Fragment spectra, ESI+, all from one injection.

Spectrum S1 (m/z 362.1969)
70.066 31 C4H8N+
85.029 28 C4H5O2+
86.097 32 C5H12N+
95.050 36 C6H7O+
98.061 35 C5H8NO+
99.044 53 C5H7O2+
105.071 47 C8H9+
109.065 54 C7H9O+
110.060 30 C6H8NO+
119.086 36 C9H11+
120.081 27 C8H10N+
124.076 40 C7H10NO+
126.055 27 C6H8NO2+
131.086 27 C10H11+
135.081 27 C9H11O+
136.076 29 C8H10NO+
138.055 89 C7H8NO2+
144.066 39 C6H10NO3+
157.102 30 C12H13+
173.096 34 C12H13O+ loss of C8H15NO4
197.096 27 C14H13O+ loss of C6H15NO4
213.090 27
225.091 30
253.123 29 C17H17O2+ loss of C3H11NO3
289.116 27
299.131 38
303.132 54
316.122 29
317.107 41
317.144 47
319.167 31
331.129 56
344.154 48
345.105 31
345.143 145
362.196 999 C20H28NO5+ (precursor)
Result: Best ion formula, uncertain: C20H28NO5+. Retention time: 247 s.

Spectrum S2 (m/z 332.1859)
69.034 21 C4H5O+
70.066 20 C4H8N+
81.071 22 C6H9+
83.050 23 C5H7O+
84.045 21 C4H6NO+
86.097 56 C5H12N+
93.071 27 C7H9+
95.050 24 C6H7O+
99.045 19 C5H7O2+
105.070 19 C8H9+
107.086 19 C8H11+
109.065 23 C7H9O+
135.081 25 C9H11O+ loss of C10H15NO3
136.076 38 C8H10NO+ loss of C11H16O3
145.101 22 C11H13+ loss of C8H13NO4
149.060 21 C9H9O2+ loss of C10H17NO2
159.081 20 C11H11O+ loss of C8H15NO3
162.092 19 C10H12NO+ loss of C9H14O3
173.096 20 C12H13O+ loss of C7H13NO3
173.129 29
185.096 23 C13H13O+ loss of C6H13NO3
199.076 19 C13H11O2+ loss of C6H15NO2
213.092 26 C14H13O2+ loss of C5H13NO2
227.107 23 C15H15O2+ loss of C4H11NO2
241.123 25 C16H17O2+ loss of C3H9NO2
272.165 26 C17H22NO2+ loss of C2H4O2
273.121 27
287.135 33
291.135 33
301.119 47
301.155 65
314.111 24
314.178 29
315.098 44
315.133 63
332.186 999 C19H26NO4+ (precursor)
Result: Best ion formula, uncertain: C19H26NO4+. This scan alone may not settle the call. Retention time: 249 s.

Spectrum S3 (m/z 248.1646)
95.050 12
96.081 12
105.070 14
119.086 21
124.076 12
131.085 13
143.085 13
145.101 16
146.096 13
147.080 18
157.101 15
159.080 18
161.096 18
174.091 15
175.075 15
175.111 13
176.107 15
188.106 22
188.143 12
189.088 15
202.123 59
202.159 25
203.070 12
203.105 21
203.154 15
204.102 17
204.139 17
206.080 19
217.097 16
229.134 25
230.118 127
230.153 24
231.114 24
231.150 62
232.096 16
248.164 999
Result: The ion is C15H22NO2+. Retention time: 247 s.

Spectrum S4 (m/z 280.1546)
74.061 286 C3H8NO+
86.097 426 C5H12N+ loss of C10H10O4
87.045 141 C4H7O2+ loss of C11H15NO2
105.070 96 C8H9+ loss of C7H13NO4
113.024 109 C5H5O3+ loss of C10H17NO
117.055 93 C5H9O3+ loss of C10H13NO
119.086 107 C9H11+ loss of C6H11NO4
120.081 623 C8H10N+ loss of C7H12O4
124.076 92 C7H10NO+ loss of C8H12O3
133.101 92
136.062 306
148.076 91 C9H10NO+ loss of C6H12O3
161.096 97 C11H13O+ loss of C4H9NO3
175.075 86
178.086 123 C10H12NO2+ loss of C5H10O2
180.102 654 C10H14NO2+ loss of C5H8O2
181.098 139
188.057 720
189.089 88
192.101 86
206.067 124
220.080 297
220.132 87
221.130 159
234.112 209 C13H16NO3+ loss of C2H6O
248.095 112
248.128 139 C14H18NO3+ loss of CH4O
249.088 84
249.123 160
261.124 100
262.108 207
262.144 546 C15H20NO3+ loss of H2O
263.104 192
263.140 188
264.123 103 C14H18NO4+ loss of CH4
280.155 999 C15H22NO4+ (precursor)
Result: Best ion formula, uncertain: C15H22NO4+. Retention time: 247 s.

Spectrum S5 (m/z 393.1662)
70.066 164 C4H8N+
72.082 97 C4H10N+
86.097 84 C5H12N+
120.081 82 C8H10N+
124.076 93 C7H10NO+
126.056 88 C6H8NO2+
136.076 95 C8H10NO+
161.059 91 C10H9O2+
164.070 82 C9H10NO2+
185.096 99 C13H13O+
187.075 82
227.106 96
244.096 90 C14H14NO3+ loss of C5H11NO4
269.117 93
270.114 87 C16H16NO3+ loss of C3H9NO4
287.094 97 C16H15O5+ loss of C3H10N2O2
294.206 228
295.210 81
315.131 150 C14H21NO7+•
329.104 83 C18H17O6+ loss of CH8N2O
329.143 114
331.126 89
331.166 82 C18H23N2O4+ loss of CH2O3
333.144 99
347.120 169
347.158 91
348.145 82 C18H22NO6+ loss of CH3NO
357.139 84
358.132 84 C19H20NO6+ loss of H2O + NH3
361.139 165 C18H21N2O6+ loss of CH4O
375.113 145
375.155 347 C19H23N2O6+ loss of H2O
375.195 92
376.101 103
376.141 192 C19H22NO7+ loss of NH3
393.165 999 C19H25N2O7+ (precursor)
Result: Best ion formula, uncertain: C19H25N2O7+. Retention time: 250 s.

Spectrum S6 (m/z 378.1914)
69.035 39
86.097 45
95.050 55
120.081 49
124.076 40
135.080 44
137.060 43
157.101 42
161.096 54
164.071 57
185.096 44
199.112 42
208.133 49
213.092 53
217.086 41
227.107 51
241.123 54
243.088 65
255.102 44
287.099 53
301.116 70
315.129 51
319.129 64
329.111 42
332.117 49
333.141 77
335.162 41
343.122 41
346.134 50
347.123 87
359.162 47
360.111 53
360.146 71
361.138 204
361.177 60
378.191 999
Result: Best ion formula, uncertain: C20H28NO6+. Retention time: 247 s.

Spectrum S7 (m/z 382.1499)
70.066 470
109.065 458 C7H9O+
110.060 419
120.081 367
124.076 449
138.055 465
151.076 384 C9H11O2+
161.096 373 C11H13O+
164.071 490 C9H10NO2+
175.075 437 C11H11O2+
201.092 367 C13H13O2+ loss of C5H11NO6
215.107 474 C14H15O2+ loss of C4H9NO6
273.112 443 C16H17O4+ loss of C2H7NO4
276.125 370 C15H18NO4+ loss of C3H6O4
286.107 386 C16H16NO4+ loss of C2H8O4
301.109 386 C17H17O5+ loss of CH7NO3
303.129 381
304.119 681 C16H18NO5+ loss of C2H6O3
318.134 562 C17H20NO5+ loss of CH2O2 + H2O
319.121 542
323.121 473
332.114 548 C17H18NO6+ loss of CH6O2
336.107 376 C16H18NO7+ loss of C2H6O
336.144 573 C17H22NO6+ loss of CH2O2
337.138 514
347.115 429 C18H19O7+ loss of H2O + NH3
349.141 411
350.126 463 C17H20NO7+ loss of CH4O
351.118 441
363.155 551
364.102 437
364.140 999 C18H22NO7+ loss of H2O
364.176 510
365.129 887
365.170 500
382.150 962 C18H24NO8+ (precursor)
Result: Best ion formula, uncertain: C18H24NO8+. Retention time: 248 s.

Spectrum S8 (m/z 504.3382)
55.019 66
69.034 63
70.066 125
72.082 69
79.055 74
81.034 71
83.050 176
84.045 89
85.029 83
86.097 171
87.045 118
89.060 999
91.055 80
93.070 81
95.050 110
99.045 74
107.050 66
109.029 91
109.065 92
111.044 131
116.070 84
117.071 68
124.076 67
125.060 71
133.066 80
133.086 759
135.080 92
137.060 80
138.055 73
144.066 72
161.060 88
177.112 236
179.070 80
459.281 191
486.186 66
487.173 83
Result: Candidate ion formulas, none certain: C26H50NO6S+ (96% of fragment height). Neutral losses: C2H7N to 459.281. Low-mass fragments fit 144.066 C6H10NO3+, 124.076 C7H10NO+, 117.071 C9H9+, 116.070 C5H10NO2+, 109.065 C7H9O+, 107.050 C7H7O+, 99.045 C5H7O2+, 95.050 C6H7O+, 93.070 C7H9+, 91.055 C7H7+, 89.060 C4H9O2+, 87.045 C4H7O2+, 86.097 C5H12N+, 85.029 C4H5O2+, 84.045 C4H6NO+, 83.050 C5H7O+, 81.034 C5H5O+, 79.055 C6H7+, 72.082 C4H10N+, 70.066 C4H8N+, 69.034 C4H5O+, 55.019 C3H3O+. Often a marker: 89.060 (polyethylene glycol unit), 86.097 (leucine or isoleucine immonium); isomers are possible. Retention time: 248 s.

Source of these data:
Listed for the study as a whole: Synechococcus, environmental samples
MS platform: Q Exactive
Method: Pos mode, MS2
Material: marine DOM
Title: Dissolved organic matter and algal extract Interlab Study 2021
Keywords: Marine water, Phytoplankton
